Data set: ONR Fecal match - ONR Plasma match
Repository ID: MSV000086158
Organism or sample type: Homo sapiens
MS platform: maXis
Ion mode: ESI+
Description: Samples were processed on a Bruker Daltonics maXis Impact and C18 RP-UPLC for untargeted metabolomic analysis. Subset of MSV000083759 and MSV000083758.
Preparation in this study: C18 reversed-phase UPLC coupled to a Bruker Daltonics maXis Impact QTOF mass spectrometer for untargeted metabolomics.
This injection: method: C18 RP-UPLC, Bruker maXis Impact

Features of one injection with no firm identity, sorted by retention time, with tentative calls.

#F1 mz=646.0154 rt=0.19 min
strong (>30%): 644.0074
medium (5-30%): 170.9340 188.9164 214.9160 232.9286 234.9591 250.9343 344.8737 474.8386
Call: Likely inorganic or metal-containing ion. Estimated probability 0.80.

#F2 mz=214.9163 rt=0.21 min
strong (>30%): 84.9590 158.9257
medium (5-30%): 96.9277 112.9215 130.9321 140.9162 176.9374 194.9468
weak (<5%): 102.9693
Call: Likely inorganic or metal-containing ion. Estimated probability 0.80.

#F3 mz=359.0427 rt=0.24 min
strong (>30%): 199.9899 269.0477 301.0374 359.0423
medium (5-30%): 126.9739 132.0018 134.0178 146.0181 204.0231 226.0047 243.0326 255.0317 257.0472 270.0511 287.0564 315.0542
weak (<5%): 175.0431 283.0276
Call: Candidate ion formulas, none certain: C15H11N4O5S+ (93% of fragment height). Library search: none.

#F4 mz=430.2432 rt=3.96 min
strong (>30%): 216.1216 [C10H18NO4+]
medium (5-30%): 99.0431 [C5H7O2+] 115.0383 [C5H7O3+ (*C(=O)CCC(=O)OC)] 123.1162 [C9H15+] 159.0642 [C7H11O4+ (*CCOC(=O)CCC(=O)OC)] 176.0903 [C7H14NO4+] 217.1245 242.1385 430.2482
weak (<5%): 102.0899 [C5H12NO+]
Call: Likely COC(=O)CCC(=O)OCCN1C(C)(C)CC(OC(=O)CCC(=O)OC)CC1(C)C (C21H35NO8, [M+H]+). Likely class: Carboxylic acids and derivatives. Estimated probability 0.78.
Ranked candidates for C21H35NO8 [M+H]+: COC(=O)CCC(=O)OCCN1C(C)(C)CC(OC(=O)CCC(=O)OC)CC1(C)C: 78%; none of these: 22%

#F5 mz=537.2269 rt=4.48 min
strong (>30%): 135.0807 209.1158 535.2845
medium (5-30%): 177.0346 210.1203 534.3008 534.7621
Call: Best ion formula, uncertain: C26H37N2O8S+. A better scan would help confirm this.

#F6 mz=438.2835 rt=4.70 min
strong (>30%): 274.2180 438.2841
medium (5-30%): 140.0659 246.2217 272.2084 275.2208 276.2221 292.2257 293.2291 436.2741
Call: Best ion formula, uncertain: C24H40NO6+. A better scan would help confirm this.

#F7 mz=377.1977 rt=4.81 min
strong (>30%): 135.0796 [C9H11O+] 209.1158 [C12H17O3+ (*C(C)(C)c1ccc(OCC(O)CO)cc1)]
medium (5-30%): 107.0493 136.0834 210.1192
Call: Likely Bisphenol A bis(2,3-dihydroxypropyl) ether, CC(C)(c1ccc(OCC(O)CO)cc1)c1ccc(OCC(O)CO)cc1 (C21H28O6, [M+H]+). Likely class: Benzene and substituted derivatives. Estimated probability 0.85.
Ranked candidates for C21H28O6 [M+H]+: Bisphenol A bis(2,3-dihydroxypropyl) ether, CC(C)(c1ccc(OCC(O)CO)cc1)c1ccc(OCC(O)CO)cc1: 85%; none of these: 15%

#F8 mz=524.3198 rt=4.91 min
strong (>30%): 360.2501 [C22H34NO3+] 524.3214 [C28H46NO8+ precursor]
medium (5-30%): 492.2986 522.3048
Call: C28H46NO8+; most likely C28H45NO8 as [M+H]+. No structure assigned. A better scan would help confirm this. Estimated probability 0.83.
